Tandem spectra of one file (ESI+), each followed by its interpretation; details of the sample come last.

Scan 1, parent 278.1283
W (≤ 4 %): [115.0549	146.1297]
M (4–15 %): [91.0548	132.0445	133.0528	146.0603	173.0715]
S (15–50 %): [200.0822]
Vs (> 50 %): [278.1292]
Likely Coelenteramine, Nc1ncc(-c2ccc(O)cc2)nc1Cc1ccccc1 (C17H15N3O, [M+H]+). Class: Phenols. Observed at 5.0 min.
Ranked candidates for C17H15N3O [M+H]+: Coelenteramine, Nc1ncc(-c2ccc(O)cc2)nc1Cc1ccccc1, p=0.73; none of these, p=0.27
Peaks: m/z 91.0548 C7H7+ benzyl/tropylium; m/z 115.0549 C9H7+; m/z 132.0445 C8H6NO+; m/z 133.0528 C8H7NO+•; m/z 146.0603 C9H8NO+; m/z 173.0715 C10H9N2O+; m/z 200.0822 C11H10N3O+; m/z 278.1292 C17H16N3O+ precursor

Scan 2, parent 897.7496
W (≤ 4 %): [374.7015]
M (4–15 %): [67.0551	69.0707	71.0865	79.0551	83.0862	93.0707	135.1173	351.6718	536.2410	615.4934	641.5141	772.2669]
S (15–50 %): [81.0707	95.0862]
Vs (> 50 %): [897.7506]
Small ions: 135.1173 C10H15+, 95.0862 C7H11+, 93.0707 C7H9+, 83.0862 C6H11+, 81.0707 C6H9+, 79.0551 C6H7+, 71.0865 C5H11+, 69.0707 C5H9+, 67.0551 C5H7+. Observed at 5.2 min.

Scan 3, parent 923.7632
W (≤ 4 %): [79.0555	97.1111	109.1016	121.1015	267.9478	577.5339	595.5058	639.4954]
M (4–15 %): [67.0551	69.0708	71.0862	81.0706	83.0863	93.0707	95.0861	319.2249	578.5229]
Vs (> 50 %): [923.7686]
Small ions: 121.1015 C9H13+, 109.1016 C8H13+, 95.0861 C7H11+, 93.0707 C7H9+, 83.0863 C6H11+, 81.0706 C6H9+, 71.0862 C5H11+, 69.0708 C5H9+, 67.0551 C5H7+. Observed at 5.3 min.

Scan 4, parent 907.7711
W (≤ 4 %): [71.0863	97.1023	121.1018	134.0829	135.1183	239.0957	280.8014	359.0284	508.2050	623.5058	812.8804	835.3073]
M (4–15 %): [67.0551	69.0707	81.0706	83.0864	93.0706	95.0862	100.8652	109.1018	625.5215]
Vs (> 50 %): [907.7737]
Ion formula probably C57H104NaO6+. Observed at 5.3 min.
Peaks: m/z 67.0551 C5H7+; m/z 69.0707 C5H9+; m/z 71.0863 C5H11+; m/z 81.0706 C6H9+; m/z 83.0864 C6H11+; m/z 93.0706 C7H9+; m/z 95.0862 C7H11+; m/z 97.1023 C7H13+; m/z 109.1018 C8H13+; m/z 121.1018 C9H13+; m/z 135.1183 C10H15+; m/z 623.5058 C39H68NaO4+; m/z 907.7737 C57H104NaO6+ precursor

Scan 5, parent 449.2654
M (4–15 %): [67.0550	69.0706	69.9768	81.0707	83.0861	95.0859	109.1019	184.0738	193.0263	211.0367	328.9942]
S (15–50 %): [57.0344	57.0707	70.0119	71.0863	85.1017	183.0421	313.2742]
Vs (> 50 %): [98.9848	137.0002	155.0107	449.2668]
Small ions: 109.1019 C8H13+, 95.0859 C7H11+, 85.1017 C6H13+, 83.0861 C6H11+, 81.0707 C6H9+, 71.0863 C5H11+, 69.0706 C5H9+, 67.0550 C5H7+, 57.0707 C4H9+, 57.0344 C3H5O+. Ranked ion formulas (unconfirmed): C22H42O7P+, score 0.34. Observed at 5.9 min.

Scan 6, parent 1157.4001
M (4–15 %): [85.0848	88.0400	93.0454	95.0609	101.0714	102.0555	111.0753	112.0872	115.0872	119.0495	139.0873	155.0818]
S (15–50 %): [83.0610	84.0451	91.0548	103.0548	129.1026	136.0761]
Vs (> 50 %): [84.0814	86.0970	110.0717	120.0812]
Small ions: 120.0812 C8H10N+, 115.0872 C5H11N2O+, 112.0872 C5H10N3+, 110.0717 C5H8N3+, 103.0548 C8H7+, 102.0555 C4H8NO2+, 101.0714 C4H9N2O+, 93.0454 C5H5N2+, 91.0548 C7H7+, 88.0400 C3H6NO2+, 86.0970 C5H12N+, 84.0814 C5H10N+, 84.0451 C4H6NO+, 83.0610 C4H7N2+. Observed at 6.0 min.

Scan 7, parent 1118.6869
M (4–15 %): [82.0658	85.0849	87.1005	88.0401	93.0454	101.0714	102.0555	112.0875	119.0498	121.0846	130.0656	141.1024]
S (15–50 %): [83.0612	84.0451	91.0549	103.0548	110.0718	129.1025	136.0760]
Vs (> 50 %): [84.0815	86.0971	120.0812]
Small ions: 120.0812 C8H10N+, 112.0875 C5H10N3+, 110.0718 C5H8N3+, 103.0548 C8H7+, 102.0555 C4H8NO2+, 101.0714 C4H9N2O+, 93.0454 C5H5N2+, 91.0549 C7H7+, 86.0971 C5H12N+, 84.0815 C5H10N+, 84.0451 C4H6NO+, 83.0612 C4H7N2+. Observed at 6.0 min.

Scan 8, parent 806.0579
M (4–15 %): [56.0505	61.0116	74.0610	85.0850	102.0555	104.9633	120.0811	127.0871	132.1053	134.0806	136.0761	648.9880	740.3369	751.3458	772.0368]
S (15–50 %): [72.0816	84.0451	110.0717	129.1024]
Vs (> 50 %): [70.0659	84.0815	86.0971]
Small ions: 127.0871 C6H11N2O+, 120.0811 C8H10N+, 110.0717 C5H8N3+, 102.0555 C4H8NO2+, 86.0971 C5H12N+, 84.0815 C5H10N+, 84.0451 C4H6NO+, 74.0610 C3H8NO+, 72.0816 C4H10N+, 70.0659 C4H8N+, 56.0505 C3H6N+. Observed at 6.1 min.

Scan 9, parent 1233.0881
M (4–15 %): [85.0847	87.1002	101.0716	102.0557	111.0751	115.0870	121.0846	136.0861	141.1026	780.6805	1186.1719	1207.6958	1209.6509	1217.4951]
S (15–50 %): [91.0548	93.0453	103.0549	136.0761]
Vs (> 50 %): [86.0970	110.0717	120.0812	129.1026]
Small ions: 120.0812 C8H10N+, 115.0870 C5H11N2O+, 110.0717 C5H8N3+, 103.0549 C8H7+, 102.0557 C4H8NO2+, 101.0716 C4H9N2O+, 93.0453 C5H5N2+, 91.0548 C7H7+, 86.0970 C5H12N+. Observed at 6.1 min.

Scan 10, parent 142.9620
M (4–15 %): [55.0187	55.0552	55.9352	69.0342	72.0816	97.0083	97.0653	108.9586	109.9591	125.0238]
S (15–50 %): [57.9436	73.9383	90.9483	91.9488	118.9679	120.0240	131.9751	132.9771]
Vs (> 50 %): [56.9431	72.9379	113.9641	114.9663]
Likely inorganic or metal-containing ion. Observed at 7.0 min.

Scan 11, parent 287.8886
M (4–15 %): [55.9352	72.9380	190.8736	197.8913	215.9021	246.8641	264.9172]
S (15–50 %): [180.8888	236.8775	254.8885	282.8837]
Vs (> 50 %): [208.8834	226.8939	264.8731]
Likely inorganic or metal-containing ion. Observed at 7.5 min.

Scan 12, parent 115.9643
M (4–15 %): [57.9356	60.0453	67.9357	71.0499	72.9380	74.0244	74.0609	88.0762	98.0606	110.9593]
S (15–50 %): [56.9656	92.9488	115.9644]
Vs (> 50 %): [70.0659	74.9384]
Reads as nickel adduct ion (NiC2H4NO+). Observed at 7.5 min.

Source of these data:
Organism or sample type: Mus musculus
Mass spectrometer: Q Exactive Plus
Extract: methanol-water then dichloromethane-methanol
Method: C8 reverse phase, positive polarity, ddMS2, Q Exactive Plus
Health: healthy
Treatment: uninfected control
Material: lung tissue
Latitude and longitude as deposited: 35.19 N, 97.44 W
Title: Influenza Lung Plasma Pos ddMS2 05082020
